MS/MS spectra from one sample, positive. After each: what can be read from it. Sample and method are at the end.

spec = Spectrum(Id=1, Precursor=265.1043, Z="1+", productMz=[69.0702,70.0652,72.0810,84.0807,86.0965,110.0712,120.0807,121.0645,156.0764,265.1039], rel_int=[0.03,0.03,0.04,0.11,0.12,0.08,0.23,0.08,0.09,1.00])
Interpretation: Fragments with one fitting formula: 156.0764 C6H10N3O2+, 121.0645 C8H9O+, 120.0807 C8H10N+, 110.0712 C5H8N3+, 86.0965 C5H12N+, 84.0807 C5H10N+, 72.0810 C4H10N+, 70.0652 C4H8N+, 69.0702 C5H9+. Ranked ion formulas (unconfirmed): C10H13N6O3+, score 0.50. RT = 2.7 min

spec = Spectrum(Id=2, Precursor=376.2252, Z="1+", productMz=[70.0653,72.0810,84.0809,86.0965,116.0707,120.0806,143.1178,199.1811,233.1641,289.2009], rel_int=[0.24,0.18,0.19,1.00,0.41,0.37,0.29,0.12,0.15,0.25], ion=["C4H8N+","C4H10N+","C5H10N+","C5H12N+","C5H10NO2+","C8H10N+","C7H15N2O+","C11H23N2O+","C14H21N2O+",""])
Interpretation: Likely formula C17H33N3O4S ([M+H]+, ion C17H34N3O4S+). A better scan would help confirm this. RT = 2.9 min

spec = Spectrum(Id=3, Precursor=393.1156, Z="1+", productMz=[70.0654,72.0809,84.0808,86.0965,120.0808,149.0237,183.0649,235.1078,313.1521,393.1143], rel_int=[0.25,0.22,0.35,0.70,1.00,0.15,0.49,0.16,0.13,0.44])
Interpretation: Fragments with one fitting formula: 120.0808 C8H10N+, 86.0965 C5H12N+, 84.0808 C5H10N+, 72.0809 C4H10N+, 70.0654 C4H8N+. RT = 3.0 min

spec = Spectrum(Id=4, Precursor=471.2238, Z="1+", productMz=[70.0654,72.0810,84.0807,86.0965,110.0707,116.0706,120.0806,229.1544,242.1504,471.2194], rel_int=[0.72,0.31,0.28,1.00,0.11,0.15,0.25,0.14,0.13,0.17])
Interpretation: Fragments with one fitting formula: 120.0806 C8H10N+, 116.0706 C5H10NO2+, 110.0707 C5H8N3+, 86.0965 C5H12N+, 84.0807 C5H10N+, 72.0810 C4H10N+, 70.0654 C4H8N+. Ranked ion formulas (unconfirmed): C24H31N4O6+, score 0.08. RT = 3.1 min

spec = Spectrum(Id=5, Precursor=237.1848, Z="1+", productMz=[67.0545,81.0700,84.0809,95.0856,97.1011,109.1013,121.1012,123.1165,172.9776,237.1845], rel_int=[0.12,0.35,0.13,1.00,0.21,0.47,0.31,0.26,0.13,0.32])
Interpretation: Fragments with one fitting formula: 123.1165 C9H15+, 121.1012 C9H13+, 109.1013 C8H13+, 97.1011 C7H13+, 95.0856 C7H11+, 81.0700 C6H9+, 67.0545 C5H7+. RT = 3.5 min

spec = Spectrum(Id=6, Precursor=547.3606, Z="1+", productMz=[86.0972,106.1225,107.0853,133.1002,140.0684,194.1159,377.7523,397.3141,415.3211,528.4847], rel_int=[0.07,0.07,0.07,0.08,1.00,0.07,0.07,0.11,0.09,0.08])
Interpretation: Fragments with one fitting formula: 107.0853 C8H11+. RT = 4.7 min

spec = Spectrum(Id=7, Precursor=371.2581, Z="1+", productMz=[85.0284,105.0700,145.1010,147.1168,159.1164,165.1269,268.2633,325.2520,353.2481,371.2578], rel_int=[0.33,0.07,0.28,0.57,0.07,0.09,1.00,0.75,0.17,0.28], ion=["C4H5O2+","C8H9+","C11H13+","C11H15+","C12H15+","C11H17O+","","C23H33O+","C24H33O2+","precursor"])
Interpretation: Composition C24H35O3+; not identified further. Likely class: Steroids and steroid derivatives. RT = 5.5 min.
Possible structures for C24H36O4 [M+H-H2O]+ (probability): 3,12-Diketocholanic acid, CC(CCC(=O)O)C1CCC2C3CCC4CC(=O)CCC4(C)C3CC(=O)C12C 0.42; something else 0.58

spec = Spectrum(Id=8, Precursor=853.4952, Z="1+", productMz=[69.0338,81.0335,85.0284,95.0854,97.0285,109.0285,127.0390,169.0499,187.0602,247.0813], rel_int=[0.10,0.14,0.11,0.08,0.20,1.00,0.60,0.21,0.25,0.14], ion=["C4H5O+","C5H5O+","C4H5O2+","C7H11+","C5H5O2+","C6H5O2+","C6H7O3+","C8H9O4+","C8H11O5+","C10H15O7+"])
Interpretation: Likely formula C45H72O15 ([M+H]+, ion C45H73O15+). Likely class: Steroids and steroid derivatives. RT = 5.6 min

spec = Spectrum(Id=9, Precursor=294.1514, Z="1+", productMz=[67.0548,81.0702,90.9768,95.0858,106.0652,108.0814,109.1012,118.0653,260.1644,277.2152], rel_int=[0.11,0.11,0.12,0.11,1.00,0.04,0.05,0.04,0.39,0.04], ion=["C5H7+","C6H9+","","C7H11+","C7H8N+","C7H10N+","C8H13+","","C16H22NO2+",""])
Interpretation: Likely formula C16H23NO2S ([M+H]+, ion C16H24NO2S+). RT = 5.7 min

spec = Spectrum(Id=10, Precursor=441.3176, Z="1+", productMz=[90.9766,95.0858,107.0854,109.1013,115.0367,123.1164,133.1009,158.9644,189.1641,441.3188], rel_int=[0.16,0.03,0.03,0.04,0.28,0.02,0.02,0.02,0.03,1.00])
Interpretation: Fragments with one fitting formula: 133.1009 C10H13+, 123.1164 C9H15+, 109.1013 C8H13+, 107.0854 C8H11+, 95.0858 C7H11+. RT = 6.6 min

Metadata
Sample origin: Mus musculus
Mass spectrometer: Q Exactive
Study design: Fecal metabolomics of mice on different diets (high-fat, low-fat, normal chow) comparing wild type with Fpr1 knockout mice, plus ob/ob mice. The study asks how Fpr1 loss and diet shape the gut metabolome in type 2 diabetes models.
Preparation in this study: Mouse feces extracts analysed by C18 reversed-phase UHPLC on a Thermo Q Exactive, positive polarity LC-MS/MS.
Sample metadata: genotype: wild type; material: feces; medium: normal chow diet
Project: SEED - Fpr1
Tags: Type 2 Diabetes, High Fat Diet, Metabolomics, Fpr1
